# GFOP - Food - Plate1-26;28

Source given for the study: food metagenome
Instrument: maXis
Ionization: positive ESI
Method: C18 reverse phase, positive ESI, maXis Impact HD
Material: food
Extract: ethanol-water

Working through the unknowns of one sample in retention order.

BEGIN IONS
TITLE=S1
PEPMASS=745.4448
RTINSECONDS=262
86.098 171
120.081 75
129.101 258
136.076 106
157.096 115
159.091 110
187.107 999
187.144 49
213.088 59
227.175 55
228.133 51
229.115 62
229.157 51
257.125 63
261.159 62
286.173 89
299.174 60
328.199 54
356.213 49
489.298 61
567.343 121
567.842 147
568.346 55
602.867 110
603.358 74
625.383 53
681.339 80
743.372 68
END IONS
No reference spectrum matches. No formula scored well. Low-mass fragments fit 159.091 C10H11N2+, 136.076 C8H10NO+.

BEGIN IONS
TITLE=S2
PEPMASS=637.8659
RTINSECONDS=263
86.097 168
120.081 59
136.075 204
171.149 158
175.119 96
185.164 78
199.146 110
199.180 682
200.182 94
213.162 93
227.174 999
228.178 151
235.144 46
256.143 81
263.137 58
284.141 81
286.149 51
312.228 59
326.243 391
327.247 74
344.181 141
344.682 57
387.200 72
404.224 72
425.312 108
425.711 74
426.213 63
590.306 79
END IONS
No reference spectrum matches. No formula scored well. Low-mass fragments fit 171.149 C9H19N2O+, 136.075 C8H10NO+, 86.097 C5H12N+.

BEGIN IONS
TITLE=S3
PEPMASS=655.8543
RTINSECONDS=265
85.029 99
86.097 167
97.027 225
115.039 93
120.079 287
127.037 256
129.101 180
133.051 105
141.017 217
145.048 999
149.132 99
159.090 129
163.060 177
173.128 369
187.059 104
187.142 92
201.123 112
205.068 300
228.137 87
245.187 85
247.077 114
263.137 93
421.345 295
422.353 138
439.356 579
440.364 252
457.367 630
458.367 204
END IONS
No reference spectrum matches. No formula scored well. Low-mass fragments fit 173.128 C8H17N2O2+, 149.132 C11H17+, 115.039 C5H7O3+, 86.097 C5H12N+.

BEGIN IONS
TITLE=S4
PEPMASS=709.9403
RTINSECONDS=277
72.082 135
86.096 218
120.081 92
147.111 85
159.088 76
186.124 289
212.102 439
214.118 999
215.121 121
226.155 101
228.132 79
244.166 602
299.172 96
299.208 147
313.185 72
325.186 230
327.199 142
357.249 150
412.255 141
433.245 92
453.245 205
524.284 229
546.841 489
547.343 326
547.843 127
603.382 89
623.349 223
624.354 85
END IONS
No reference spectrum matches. No formula scored well. Low-mass fragments fit 86.096 C5H12N+.

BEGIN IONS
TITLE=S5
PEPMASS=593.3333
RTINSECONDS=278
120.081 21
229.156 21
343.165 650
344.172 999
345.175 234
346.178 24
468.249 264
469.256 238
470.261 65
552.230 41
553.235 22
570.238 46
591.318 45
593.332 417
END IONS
Ion C33H45N4O6+, likely [M+H]+ of C33H44N4O6; structure open. Class: Tetrapyrroles and derivatives.
Possible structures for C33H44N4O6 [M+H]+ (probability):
CCC1=C(C)C(=O)NC1CC1=NC(=Cc2[nH]c(CC3NC(=O)C(CC)C3C)c(C)c2CCC(=O)O)C(CCC(=O)O)=C1C (in silico): 12%
CCC=C(C)C(Cc1[nH]c(C=C2N=C(CC3NC(=O)C(C)=C3CC)C(C)=C2CCC(=O)O)c(CCC(=O)O)c1C)NC=O: 4%
not listed: 84%
Fragment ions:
343.165 = C19H23N2O4+
344.172 = C19H24N2O4+•
468.249 = C26H34N3O5+
469.256 = C28H37O6+
593.332 = C33H45N4O6+ precursor

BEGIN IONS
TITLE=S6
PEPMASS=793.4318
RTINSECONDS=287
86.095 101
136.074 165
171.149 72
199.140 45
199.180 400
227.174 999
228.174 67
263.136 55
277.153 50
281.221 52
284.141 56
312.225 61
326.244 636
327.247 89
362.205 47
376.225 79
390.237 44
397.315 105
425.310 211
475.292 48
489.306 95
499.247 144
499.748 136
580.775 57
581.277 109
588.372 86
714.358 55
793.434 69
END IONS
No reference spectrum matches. No formula scored well. Low-mass fragments fit 171.149 C9H19N2O+, 86.095 C5H12N+.

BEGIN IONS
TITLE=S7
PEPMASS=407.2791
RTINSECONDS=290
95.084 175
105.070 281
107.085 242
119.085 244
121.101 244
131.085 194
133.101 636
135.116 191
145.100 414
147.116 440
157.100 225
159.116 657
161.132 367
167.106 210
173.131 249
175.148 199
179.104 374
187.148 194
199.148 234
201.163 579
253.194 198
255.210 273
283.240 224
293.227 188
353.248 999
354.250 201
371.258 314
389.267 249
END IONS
Ion formula C24H39O5+; adduct and structure open. Class: Steroids and steroid derivatives.
Fragment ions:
95.084 = C7H11+
105.070 = C8H9+
107.085 = C8H11+
119.085 = C9H11+
121.101 = C9H13+
131.085 = C10H11+
133.101 = C10H13+
135.116 = C10H15+
145.100 = C11H13+
147.116 = C11H15+
157.100 = C12H13+
159.116 = C12H15+
161.132 = C12H17+
167.106 = C10H15O2+
173.131 = C13H17+
175.148 = C13H19+
187.148 = C14H19+
201.163 = C15H21+
255.210 = C19H27+
283.240 = C21H31+
293.227 = C22H29+
371.258 = C24H35O3+ loss of 2 H2O
389.267 = C24H37O4+ loss of H2O

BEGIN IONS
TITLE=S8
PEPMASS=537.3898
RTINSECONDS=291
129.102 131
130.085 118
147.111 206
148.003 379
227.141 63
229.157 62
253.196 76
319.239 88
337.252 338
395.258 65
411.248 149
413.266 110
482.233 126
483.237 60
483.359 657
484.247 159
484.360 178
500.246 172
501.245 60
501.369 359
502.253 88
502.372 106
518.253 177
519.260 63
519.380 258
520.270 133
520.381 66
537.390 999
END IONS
Ion C30H53N2O6+, likely [M+H]+ of C30H52N2O6; structure open.

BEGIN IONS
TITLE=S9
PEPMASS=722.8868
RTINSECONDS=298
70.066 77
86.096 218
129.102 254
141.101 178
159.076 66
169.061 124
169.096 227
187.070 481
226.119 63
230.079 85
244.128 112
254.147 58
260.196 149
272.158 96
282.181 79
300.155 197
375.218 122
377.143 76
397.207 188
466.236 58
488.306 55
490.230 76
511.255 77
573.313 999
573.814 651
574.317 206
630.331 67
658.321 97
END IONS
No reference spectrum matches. No formula scored well. Low-mass fragments fit 159.076 C6H11N2O3+, 86.096 C5H12N+.

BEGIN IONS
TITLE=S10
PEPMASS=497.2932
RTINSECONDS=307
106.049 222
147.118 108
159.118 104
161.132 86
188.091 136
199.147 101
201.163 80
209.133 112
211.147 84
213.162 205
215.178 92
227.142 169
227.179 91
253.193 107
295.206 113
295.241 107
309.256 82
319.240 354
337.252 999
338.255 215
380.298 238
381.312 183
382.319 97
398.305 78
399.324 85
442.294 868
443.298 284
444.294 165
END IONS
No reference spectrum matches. No formula scored well. Low-mass fragments fit 161.132 C12H17+, 106.049 C3H8NO3+.

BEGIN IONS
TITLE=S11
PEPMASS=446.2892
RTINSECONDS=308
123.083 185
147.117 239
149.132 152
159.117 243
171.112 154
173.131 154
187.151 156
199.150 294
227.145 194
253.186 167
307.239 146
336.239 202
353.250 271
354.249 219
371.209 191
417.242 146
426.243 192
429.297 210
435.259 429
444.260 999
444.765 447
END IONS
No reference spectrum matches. No formula scored well. Low-mass fragments fit 171.112 C8H15N2O2+, 149.132 C11H17+.

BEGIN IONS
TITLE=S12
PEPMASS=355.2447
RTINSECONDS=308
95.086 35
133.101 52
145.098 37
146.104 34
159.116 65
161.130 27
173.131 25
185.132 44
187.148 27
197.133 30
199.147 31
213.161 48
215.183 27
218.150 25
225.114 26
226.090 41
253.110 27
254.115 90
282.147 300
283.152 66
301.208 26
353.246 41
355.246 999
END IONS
Ion formula C18H36NaO5+; adduct and structure open. This ion alone may not settle the call.

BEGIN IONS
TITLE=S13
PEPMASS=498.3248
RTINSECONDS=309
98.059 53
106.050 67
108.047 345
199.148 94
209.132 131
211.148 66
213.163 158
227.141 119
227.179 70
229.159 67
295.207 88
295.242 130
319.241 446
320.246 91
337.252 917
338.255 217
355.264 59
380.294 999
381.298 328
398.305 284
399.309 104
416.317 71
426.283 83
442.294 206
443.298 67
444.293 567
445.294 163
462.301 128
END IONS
[M+H]+ of C27H47NO5S; best candidate, uncertain: CC(CCC(=O)NCCS(C)=O)C1CCC2C3C(O)CC4CC(O)CCC4(C)C3CC(O)C12C. Class: Steroids and steroid derivatives.
Possible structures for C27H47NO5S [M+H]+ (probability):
CC(CCC(=O)NCCS(C)=O)C1CCC2C3C(O)CC4CC(O)CCC4(C)C3CC(O)C12C: 51%
not listed: 49%
Fragment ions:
98.059 = C5H8NO+
106.050 = C3H8NO3+
108.047 = C3H10NOS+
199.148 = C15H19+
209.132 = C16H17+
211.148 = C16H19+
213.163 = C16H21+
227.141 = C16H19O+
227.179 = C17H23+
295.207 = C18H31OS+
319.241 = C24H31+
337.252 = C24H33O+
355.264 = C21H39O2S+
380.294 = C26H38NO+
416.317 = C23H46NO3S+ loss of C4H2O2
426.283 = C27H40NOS+ loss of H8O4
444.293 = C27H42NO2S+ loss of 3 H2O
462.301 = C27H44NO3S+ loss of 2 H2O

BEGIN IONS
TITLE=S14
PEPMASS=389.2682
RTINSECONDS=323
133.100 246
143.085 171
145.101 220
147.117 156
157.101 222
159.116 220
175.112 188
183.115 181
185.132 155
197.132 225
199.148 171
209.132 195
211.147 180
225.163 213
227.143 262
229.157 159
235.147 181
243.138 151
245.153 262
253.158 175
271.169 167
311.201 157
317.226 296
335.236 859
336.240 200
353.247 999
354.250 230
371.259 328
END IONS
Likely 7-Ketodeoxycholic acid, CC(CCC(=O)O)C1CCC2C3C(=O)CC4CC(O)CCC4(C)C3CC(O)C12C (C24H38O5, [M+H-H2O]+). Class: Steroids and steroid derivatives.
Possible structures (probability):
7-Ketodeoxycholic acid, CC(CCC(=O)O)C1CCC2C3C(=O)CC4CC(O)CCC4(C)C3CC(O)C12C as [M+H-H2O]+: 74%
9(11),(5beta)-Cholenic acid-3alpha-ol-12-one, CC(CCC(=O)O)C1CCC2C3CCC4CC(O)CCC4(C)C3=CC(=O)C12C as [M+H]+: 4%
not listed: 22%
Fragment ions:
133.100 = C10H13+
143.085 = C11H11+
145.101 = C11H13+
147.117 = C11H15+
157.101 = C12H13+
159.116 = C12H15+
175.112 = C12H15O+
183.115 = C14H15+
185.132 = C14H17+
197.132 = C15H17+
199.148 = C15H19+
209.132 = C16H17+
211.147 = C16H19+
225.163 = C17H21+
227.143 = C16H19O+
229.157 = C16H21O+
243.138 = C16H19O2+
245.153 = C16H21O2+
271.169 = C18H23O2+
317.226 = C24H29+ loss of H8O4
335.236 = C24H31O+ loss of 3 H2O
353.247 = C24H33O2+ loss of 2 H2O

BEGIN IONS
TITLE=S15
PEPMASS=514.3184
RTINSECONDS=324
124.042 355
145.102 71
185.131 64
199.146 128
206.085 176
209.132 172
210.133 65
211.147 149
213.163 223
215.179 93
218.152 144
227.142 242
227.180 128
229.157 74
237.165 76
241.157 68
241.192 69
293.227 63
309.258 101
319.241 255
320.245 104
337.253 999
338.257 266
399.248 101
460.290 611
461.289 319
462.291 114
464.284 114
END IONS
Ion C27H48NO6S+, likely [M+H]+ of C27H47NO6S; structure open. Class: Steroids and steroid derivatives.
Possible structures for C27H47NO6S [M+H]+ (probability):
CC(CCC(=O)NCCS(C)(=O)=O)C1CCC2C3C(O)CC4CC(O)CCC4(C)C3CC(O)C12C: 48%
CC(CCC(=O)NCC(C)S(=O)(=O)O)C1CCC2C3CCC4CC(O)CCC4(C)C3CC(O)C12C: 3%
not listed: 49%
Fragment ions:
124.042 = C3H10NO2S+
145.102 = C11H13+
185.131 = C14H17+
209.132 = C16H17+
211.147 = C16H19+
213.163 = C16H21+
215.179 = C16H23+
227.142 = C16H19O+
227.180 = C17H23+
229.157 = C16H21O+
241.157 = C17H21O+
319.241 = C24H31+
337.253 = C24H33O+
464.284 = C26H42NO4S+ loss of CH6O2

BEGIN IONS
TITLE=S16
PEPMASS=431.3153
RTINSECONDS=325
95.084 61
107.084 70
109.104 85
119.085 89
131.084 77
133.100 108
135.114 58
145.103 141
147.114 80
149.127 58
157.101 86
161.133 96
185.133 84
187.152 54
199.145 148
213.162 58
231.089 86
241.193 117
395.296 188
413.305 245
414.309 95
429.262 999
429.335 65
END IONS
Ion formula C27H43O4+; adduct and structure open.

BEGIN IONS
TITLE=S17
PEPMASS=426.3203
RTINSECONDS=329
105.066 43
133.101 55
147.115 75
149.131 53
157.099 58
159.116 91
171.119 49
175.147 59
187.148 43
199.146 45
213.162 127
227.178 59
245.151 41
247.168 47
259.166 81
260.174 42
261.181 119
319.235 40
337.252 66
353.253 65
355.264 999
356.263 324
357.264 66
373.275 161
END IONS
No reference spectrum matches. No formula scored well. Low-mass fragments fit 159.116 C12H15+, 133.101 C10H13+.

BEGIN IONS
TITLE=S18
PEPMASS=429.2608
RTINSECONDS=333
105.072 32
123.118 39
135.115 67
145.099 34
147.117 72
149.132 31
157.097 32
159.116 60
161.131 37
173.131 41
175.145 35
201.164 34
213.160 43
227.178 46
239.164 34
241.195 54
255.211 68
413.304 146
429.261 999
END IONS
Ion formula probably C24H38NaO5+.
Fragment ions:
147.117 = C11H15+
149.132 = C11H17+
159.116 = C12H15+
161.131 = C12H17+
173.131 = C13H17+
201.164 = C15H21+
227.178 = C17H23+
239.164 = C14H23O3+
241.195 = C18H25+
255.211 = C19H27+
429.261 = C24H38NaO5+ precursor

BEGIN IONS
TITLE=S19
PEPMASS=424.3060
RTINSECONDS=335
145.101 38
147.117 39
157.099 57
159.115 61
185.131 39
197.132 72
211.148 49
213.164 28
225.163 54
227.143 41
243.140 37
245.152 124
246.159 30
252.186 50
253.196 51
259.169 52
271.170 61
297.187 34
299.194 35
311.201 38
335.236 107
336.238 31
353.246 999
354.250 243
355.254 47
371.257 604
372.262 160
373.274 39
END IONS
Likely 3-Dehydrocholic acid, CC(CCC(=O)O)C1CCC2C3C(O)CC4CC(=O)CCC4(C)C3CC(O)C12C or a close isomer (C24H38O5, [M+NH4]+). Class: Steroids and steroid derivatives.
Possible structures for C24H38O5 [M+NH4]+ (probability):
3-Dehydrocholic acid, CC(CCC(=O)O)C1CCC2C3C(O)CC4CC(=O)CCC4(C)C3CC(O)C12C: 38%
not listed: 62%
Fragment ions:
197.132 = C15H17+
211.148 = C16H19+
225.163 = C17H21+
227.143 = C16H19O+
335.236 = C24H31O+ loss of H11NO4
353.246 = C24H33O2+ loss of H9NO3
371.257 = C24H35O3+ loss of 2 H2O + NH3
